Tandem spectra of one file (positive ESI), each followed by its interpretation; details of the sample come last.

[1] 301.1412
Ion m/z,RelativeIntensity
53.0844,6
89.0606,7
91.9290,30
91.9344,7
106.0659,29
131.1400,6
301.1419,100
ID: Fragments with one fitting formula: 106.0659 C7H8N+, 89.0606 C4H9O2+. Possible markers: 89.0606 (polyethylene glycol unit). No confident formula. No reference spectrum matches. Elutes at 10.6 min.

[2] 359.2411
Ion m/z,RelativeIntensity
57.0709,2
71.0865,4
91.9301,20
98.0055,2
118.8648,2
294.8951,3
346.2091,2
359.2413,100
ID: The ion is C17H36NaO6+. Another ion of the same compound would help confirm this. Elutes at 10.4 min.

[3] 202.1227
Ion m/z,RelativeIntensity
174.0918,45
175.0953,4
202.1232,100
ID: Tentatively 6-ethoxy-2,4-dimethylquinoline, CCOc1ccc2nc(C)cc(C)c2c1 (C13H15NO, [M+H]+). Likely class: Quinolines and derivatives. Elutes at 10.8 min.
Possible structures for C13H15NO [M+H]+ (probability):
  67% 6-ethoxy-2,4-dimethylquinoline, CCOc1ccc2nc(C)cc(C)c2c1
  33% none of these
Peaks:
  202.1232 precursor
  174.0918 C11H12NO+ (C2H4 lost)

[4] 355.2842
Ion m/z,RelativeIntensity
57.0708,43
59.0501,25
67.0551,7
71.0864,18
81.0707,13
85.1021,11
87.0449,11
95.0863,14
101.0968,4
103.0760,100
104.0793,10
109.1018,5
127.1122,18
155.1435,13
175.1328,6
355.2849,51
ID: The ion is C21H39O4+. A better scan would help confirm this. Elutes at 10.6 min.
Peaks:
  355.2849 precursor
  175.1328 C9H19O3+
  155.1435 C10H19O+
  127.1122 C8H15O+
  109.1018 C8H13+
  103.0760 C5H11O2+
  101.0968 C6H13O+
  95.0863 C7H11+
  87.0449 C4H7O2+
  85.1021 C6H13+
  81.0707 C6H9+
  71.0864 C5H11+
  67.0551 C5H7+
  59.0501 C3H7O+
  57.0708 C4H9+

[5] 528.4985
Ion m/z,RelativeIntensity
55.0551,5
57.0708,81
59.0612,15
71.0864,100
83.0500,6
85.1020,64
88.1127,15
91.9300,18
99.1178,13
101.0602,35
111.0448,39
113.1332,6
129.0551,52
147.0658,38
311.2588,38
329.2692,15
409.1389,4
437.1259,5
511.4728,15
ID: Ion C32H66NO4+, likely [M+NH4]+ of C32H62O4; structure open. Likely class: Fatty Acyls. Elutes at 10.5 min.
Possible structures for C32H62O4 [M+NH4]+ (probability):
  16% bis(11-methyldodecyl) hexanedioate, CC(C)CCCCCCCCCCOC(=O)CCCCC(=O)OCCCCCCCCCCC(C)C
  12% ditridecyl hexanedioate, CCCCCCCCCCCCCOC(=O)CCCCC(=O)OCCCCCCCCCCCCC
  72% none of these
Peaks:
  511.4728 C32H63O4+ (NH3 lost)
  329.2692 C19H37O4+
  147.0658 C6H11O4+
  129.0551 C6H9O3+
  113.1332 C8H17+
  111.0448 C6H7O2+
  101.0602 C5H9O2+
  99.1178 C7H15+
  85.1020 C6H13+
  83.0500 C5H7O+
  71.0864 C5H11+
  57.0708 C4H9+
  55.0551 C4H7+

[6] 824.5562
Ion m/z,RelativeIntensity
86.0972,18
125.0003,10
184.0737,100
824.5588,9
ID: Probably PC 36:2, C44H84NO8P, as [M+K]+. Another ion of the same compound would help confirm this. Elutes at 10.7 min.
Peaks:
  824.5588 precursor
  86.0972 C5H12N+

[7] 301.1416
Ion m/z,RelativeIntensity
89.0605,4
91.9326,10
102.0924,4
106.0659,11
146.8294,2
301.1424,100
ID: Fragments with one fitting formula: 106.0659 C7H8N+, 89.0605 C4H9O2+. Possible markers: 89.0605 (polyethylene glycol unit). No confident formula. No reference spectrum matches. Elutes at 10.4 min.

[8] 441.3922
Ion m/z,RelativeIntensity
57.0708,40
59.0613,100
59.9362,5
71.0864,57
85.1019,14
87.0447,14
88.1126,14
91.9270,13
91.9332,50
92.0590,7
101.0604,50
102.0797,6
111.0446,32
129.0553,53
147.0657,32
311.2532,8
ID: Ion C27H53O4+, likely [M+H]+ of C27H52O4; structure open. Likely class: Fatty Acyls. Elutes at 10.6 min.
Possible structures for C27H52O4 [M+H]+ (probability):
  14% CCCCCCCCCCCCCOC(=O)CCCCC(=O)OCCCCCCCC (in silico)
  86% none of these
Peaks:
  147.0657 C6H11O4+
  129.0553 C6H9O3+
  111.0446 C6H7O2+
  101.0604 C5H9O2+
  87.0447 C4H7O2+
  85.1019 C6H13+
  71.0864 C5H11+
  57.0708 C4H9+

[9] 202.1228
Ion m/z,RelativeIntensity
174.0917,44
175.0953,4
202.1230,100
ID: Tentatively 6-ethoxy-2,4-dimethylquinoline, CCOc1ccc2nc(C)cc(C)c2c1 (C13H15NO, [M+H]+). Likely class: Quinolines and derivatives. Elutes at 10.3 min.
Possible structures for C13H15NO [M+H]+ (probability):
  67% 6-ethoxy-2,4-dimethylquinoline, CCOc1ccc2nc(C)cc(C)c2c1
  33% none of these
Peaks:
  202.1230 precursor
  174.0917 C11H12NO+ (C2H4 lost)

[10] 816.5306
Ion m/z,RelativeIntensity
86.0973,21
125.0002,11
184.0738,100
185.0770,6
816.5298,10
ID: Tentative composition C41H80NNaO11P+. Another ion of the same compound would help confirm this. Elutes at 10.2 min.
Peaks:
  86.0973 C5H12N+

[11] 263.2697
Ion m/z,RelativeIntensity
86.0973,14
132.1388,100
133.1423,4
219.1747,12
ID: Tentative composition C14H35N2O2+. Elutes at 10.3 min.
Peaks:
  132.1388 C7H18NO+
  86.0973 C5H12N+

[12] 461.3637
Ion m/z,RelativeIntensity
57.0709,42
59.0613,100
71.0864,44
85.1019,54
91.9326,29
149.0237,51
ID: Ion C29H49O4+, likely [M+H]+ of C29H48O4; structure open. Likely class: Benzene and substituted derivatives. Elutes at 10.4 min.
Possible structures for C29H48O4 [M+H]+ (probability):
  10% CC(C)CCCCCCCCOC(=O)c1ccccc1C(=O)OCCCCCCCC(C)C
  8% 1-O-decyl 2-O-undecyl benzene-1,2-dicarboxylate, CCCCCCCCCCCOC(=O)c1ccccc1C(=O)OCCCCCCCCCC
  5% CC(C)CCCCCCCCCCOC(=O)c1ccccc1C(=O)OCCCCCC(C)C
  4% 1-O-decyl 2-O-(9-methyldecyl) benzene-1,2-dicarboxylate, CCCCCCCCCCOC(=O)c1ccccc1C(=O)OCCCCCCCCC(C)C
  3% 2-O-(8-methylnonyl) 1-O-undecyl benzene-1,2-dicarboxylate, CCCCCCCCCCCOC(=O)c1ccccc1C(=O)OCCCCCCCC(C)C
  70% none of these
Peaks:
  149.0237 C8H5O3+
  85.1019 C6H13+
  71.0864 C5H11+
  57.0709 C4H9+

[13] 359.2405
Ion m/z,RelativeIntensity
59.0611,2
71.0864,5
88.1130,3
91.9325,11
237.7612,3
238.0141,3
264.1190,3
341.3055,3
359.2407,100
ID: The ion is C17H36NaO6+. Another ion of the same compound would help confirm this. Elutes at 10.2 min.

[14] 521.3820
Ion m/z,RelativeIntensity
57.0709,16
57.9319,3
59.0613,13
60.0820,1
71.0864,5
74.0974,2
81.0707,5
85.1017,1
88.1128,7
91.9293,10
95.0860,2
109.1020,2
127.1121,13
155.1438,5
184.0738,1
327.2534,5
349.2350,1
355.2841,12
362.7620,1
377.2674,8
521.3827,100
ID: Ion C29H54NaO6+, likely [M+Na]+ of C29H54O6; structure open. Likely class: Glycerolipids. Elutes at 10.5 min.
Peaks:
  521.3827 precursor
  377.2674 C21H38NaO4+
  349.2350 C19H34NaO4+
  155.1438 C10H19O+
  127.1121 C8H15O+
  109.1020 C8H13+
  95.0860 C7H11+
  85.1017 C6H13+
  81.0707 C6H9+
  71.0864 C5H11+
  57.0709 C4H9+

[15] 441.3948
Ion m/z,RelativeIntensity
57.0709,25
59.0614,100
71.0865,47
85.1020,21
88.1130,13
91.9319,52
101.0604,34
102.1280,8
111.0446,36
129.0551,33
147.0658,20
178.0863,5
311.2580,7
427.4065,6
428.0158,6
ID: Ion C27H53O4+, likely [M+H]+ of C27H52O4; structure open. Likely class: Fatty Acyls. Elutes at 10.4 min.
Possible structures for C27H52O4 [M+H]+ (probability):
  14% CCCCCCCCCCCCCOC(=O)CCCCC(=O)OCCCCCCCC (in silico)
  86% none of these
Peaks:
  311.2580 C19H35O3+
  147.0658 C6H11O4+
  129.0551 C6H9O3+
  111.0446 C6H7O2+
  101.0604 C5H9O2+
  85.1020 C6H13+
  71.0865 C5H11+
  57.0709 C4H9+

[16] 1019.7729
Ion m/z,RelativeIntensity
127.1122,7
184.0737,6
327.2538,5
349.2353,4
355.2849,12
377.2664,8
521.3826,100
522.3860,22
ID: The ion is C58H108NaO12+. Much of the strong signal is not assigned to this ion. Elutes at 10.5 min.

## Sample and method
Sample origin: Homo sapiens
Acquired on: Q-Exactive
Preparation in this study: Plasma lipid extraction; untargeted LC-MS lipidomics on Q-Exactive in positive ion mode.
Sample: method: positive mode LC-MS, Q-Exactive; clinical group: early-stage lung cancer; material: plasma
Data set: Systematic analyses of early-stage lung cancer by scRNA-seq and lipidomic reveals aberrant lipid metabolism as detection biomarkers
